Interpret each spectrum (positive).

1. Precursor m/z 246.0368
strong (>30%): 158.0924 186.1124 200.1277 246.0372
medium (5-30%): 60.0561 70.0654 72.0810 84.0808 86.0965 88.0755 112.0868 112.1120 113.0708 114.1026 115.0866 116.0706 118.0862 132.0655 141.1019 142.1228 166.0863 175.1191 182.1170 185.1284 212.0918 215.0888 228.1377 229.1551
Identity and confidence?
Composition C10H9NNaO5+; not identified further. Another ion of the same compound would help confirm this. Much of the strong signal is not assigned to this ion. tR 0.5 min.

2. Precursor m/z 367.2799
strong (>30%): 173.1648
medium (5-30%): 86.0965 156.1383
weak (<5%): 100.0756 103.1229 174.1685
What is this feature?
By mass alone: 156.1383 C9H18NO+, 86.0965 C5H12N+. Formula candidates: C17H39N2O6+ (score 0.30, explains 91%). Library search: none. tR 0.5 min.

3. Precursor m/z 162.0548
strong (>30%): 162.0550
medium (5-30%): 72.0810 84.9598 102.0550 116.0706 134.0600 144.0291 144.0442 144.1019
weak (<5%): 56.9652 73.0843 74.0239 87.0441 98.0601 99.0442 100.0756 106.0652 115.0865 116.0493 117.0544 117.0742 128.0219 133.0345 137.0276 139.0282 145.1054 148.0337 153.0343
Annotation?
C9H8NO2+; most likely C9H7NO2 as [M+H]+. No structure assigned. tR 0.5 min.

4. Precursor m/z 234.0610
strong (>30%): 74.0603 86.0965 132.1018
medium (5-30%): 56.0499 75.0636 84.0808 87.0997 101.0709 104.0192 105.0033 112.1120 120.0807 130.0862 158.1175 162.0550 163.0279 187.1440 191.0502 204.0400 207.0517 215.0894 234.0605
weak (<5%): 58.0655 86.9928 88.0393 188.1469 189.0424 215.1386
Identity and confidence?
By mass alone: 130.0862 C6H12NO2+, 74.0603 C3H8NO+, 56.0499 C3H6N+. Formula candidates: C9H16NO2S2+ (score 0.29, explains 60%). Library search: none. tR 0.5 min.

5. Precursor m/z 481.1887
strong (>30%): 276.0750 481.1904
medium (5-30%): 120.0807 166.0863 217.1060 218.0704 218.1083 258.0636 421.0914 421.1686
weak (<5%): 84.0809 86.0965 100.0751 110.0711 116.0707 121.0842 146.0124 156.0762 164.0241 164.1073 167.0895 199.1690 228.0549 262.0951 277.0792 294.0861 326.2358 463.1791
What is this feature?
Mass differences fit C2H4O2 to 421.1686. By mass alone: 120.0807 C8H10N+, 86.0965 C5H12N+. Often a marker: 120.0807 (phenylalanine immonium); isomers are possible. Formula: undetermined. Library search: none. tR 0.5 min.

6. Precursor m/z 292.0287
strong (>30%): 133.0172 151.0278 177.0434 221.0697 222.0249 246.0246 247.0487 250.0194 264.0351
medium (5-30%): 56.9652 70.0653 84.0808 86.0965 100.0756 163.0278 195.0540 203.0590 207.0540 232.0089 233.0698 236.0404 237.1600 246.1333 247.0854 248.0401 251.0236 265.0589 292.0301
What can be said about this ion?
Mass differences fit CO to 264.0351, C2H2O to 250.0194, CH2O2 to 246.0246, C2H4O2 to 232.0089. By mass alone: 86.0965 C5H12N+, 84.0808 C5H10N+, 70.0653 C4H8N+. Formula: undetermined. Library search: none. tR 0.5 min.

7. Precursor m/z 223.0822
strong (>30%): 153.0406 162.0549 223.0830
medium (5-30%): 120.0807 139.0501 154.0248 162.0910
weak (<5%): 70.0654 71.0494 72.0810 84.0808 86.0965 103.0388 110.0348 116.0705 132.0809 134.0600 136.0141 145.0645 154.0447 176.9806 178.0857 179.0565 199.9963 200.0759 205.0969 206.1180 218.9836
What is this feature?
C9H11N4O3+; most likely C9H10N4O3 as [M+H]+. No structure assigned. tR 0.5 min.

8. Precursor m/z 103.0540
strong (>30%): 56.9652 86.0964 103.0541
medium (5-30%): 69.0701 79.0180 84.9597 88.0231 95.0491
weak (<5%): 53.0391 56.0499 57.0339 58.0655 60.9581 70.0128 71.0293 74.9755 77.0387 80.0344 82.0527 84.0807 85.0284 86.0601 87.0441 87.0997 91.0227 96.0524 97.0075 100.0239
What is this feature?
Formula: undetermined. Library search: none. tR 0.5 min.

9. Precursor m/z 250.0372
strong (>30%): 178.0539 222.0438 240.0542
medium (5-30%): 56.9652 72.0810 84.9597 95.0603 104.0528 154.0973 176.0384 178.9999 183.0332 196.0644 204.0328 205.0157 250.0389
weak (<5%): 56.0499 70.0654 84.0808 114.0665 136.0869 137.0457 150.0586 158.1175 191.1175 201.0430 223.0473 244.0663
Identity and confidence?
Likely calcium adduct ion: CaC10H12NO4+. (p = 0.94). tR 0.5 min.

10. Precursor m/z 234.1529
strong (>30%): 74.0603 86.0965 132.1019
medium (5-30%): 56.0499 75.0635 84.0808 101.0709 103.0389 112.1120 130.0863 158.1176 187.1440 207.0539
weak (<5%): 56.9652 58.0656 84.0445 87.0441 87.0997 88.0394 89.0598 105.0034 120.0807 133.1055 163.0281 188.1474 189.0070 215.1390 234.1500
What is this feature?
C10H21N2O4+; most likely C10H20N2O4 as [M+H]+. No structure assigned. The selected precursor is its M+1 isotope peak. (p = 0.85). tR 0.5 min.

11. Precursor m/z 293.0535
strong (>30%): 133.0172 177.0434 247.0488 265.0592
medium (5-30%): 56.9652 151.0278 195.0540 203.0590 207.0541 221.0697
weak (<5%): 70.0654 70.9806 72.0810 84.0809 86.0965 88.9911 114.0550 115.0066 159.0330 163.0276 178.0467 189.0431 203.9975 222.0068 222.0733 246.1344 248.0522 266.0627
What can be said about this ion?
Likely calcium adduct ion: CaC9H17O8+. (p = 0.74). tR 0.5 min.

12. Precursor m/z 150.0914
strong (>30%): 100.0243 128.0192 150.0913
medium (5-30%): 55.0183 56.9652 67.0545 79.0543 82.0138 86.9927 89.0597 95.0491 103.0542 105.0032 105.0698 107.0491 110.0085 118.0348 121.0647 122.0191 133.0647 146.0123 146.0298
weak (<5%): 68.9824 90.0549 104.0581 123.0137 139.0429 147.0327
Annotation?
Ion formula probably C9H12NO+. tR 0.5 min.

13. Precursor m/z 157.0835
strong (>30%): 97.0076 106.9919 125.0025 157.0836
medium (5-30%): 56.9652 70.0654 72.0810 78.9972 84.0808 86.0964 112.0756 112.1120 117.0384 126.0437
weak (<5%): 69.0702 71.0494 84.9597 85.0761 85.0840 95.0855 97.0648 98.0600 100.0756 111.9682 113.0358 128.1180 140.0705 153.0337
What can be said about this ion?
By mass alone: 112.0756 C6H10NO+, 84.0808 C5H10N+. Often a marker: 84.0808 (lysine or pipecolate immonium); isomers are possible. Formula: undetermined. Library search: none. tR 0.5 min.

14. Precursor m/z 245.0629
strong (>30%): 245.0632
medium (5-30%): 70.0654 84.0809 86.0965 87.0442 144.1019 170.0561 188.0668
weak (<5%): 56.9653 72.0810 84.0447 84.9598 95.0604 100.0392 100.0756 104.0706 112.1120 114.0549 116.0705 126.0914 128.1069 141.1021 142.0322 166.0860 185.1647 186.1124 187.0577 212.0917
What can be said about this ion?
Ion formula probably C9H10N4NaO3+. Another ion of the same compound would help confirm this. tR 0.5 min.

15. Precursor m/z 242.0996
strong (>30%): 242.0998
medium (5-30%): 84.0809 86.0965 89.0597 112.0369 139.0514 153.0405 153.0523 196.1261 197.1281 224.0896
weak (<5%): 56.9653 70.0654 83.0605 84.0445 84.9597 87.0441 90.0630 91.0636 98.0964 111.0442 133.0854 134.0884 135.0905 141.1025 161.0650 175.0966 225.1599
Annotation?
C9H17NNaO5+; most likely C9H17NO5 as [M+Na]+. No structure assigned. (p = 0.72). tR 0.6 min.
Fragment ions: 242.0998 precursor; 224.0896 C9H15NNaO4+; 175.0966 C8H15O4+; 153.0523 C6H10NaO3+; 112.0369 C3H7NNaO2+; 111.0442 C6H7O2+; 98.0964 C6H12N+; 89.0597 C4H9O2+; 87.0441 C4H7O2+; 86.0965 C5H12N+; 84.0809 C5H10N+; 84.0445 C4H6NO+; 70.0654 C4H8N+
Candidates for C9H17NO5 [M+Na]+, with the chance of each: pantothenic acid, CC(C)(CO)C(O)C(=O)NCCC(=O)O (39%); other (61%)

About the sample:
Organism: Homo sapiens
Instrument: Q Exactive
Study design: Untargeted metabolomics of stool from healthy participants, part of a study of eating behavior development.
Sample: extract: ethanol-water (9:1); clinical group: healthy; material: stool; method: C18 RP-UHPLC, Q Exactive, positive mode
Data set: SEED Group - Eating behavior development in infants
Keywords: Metabolomics
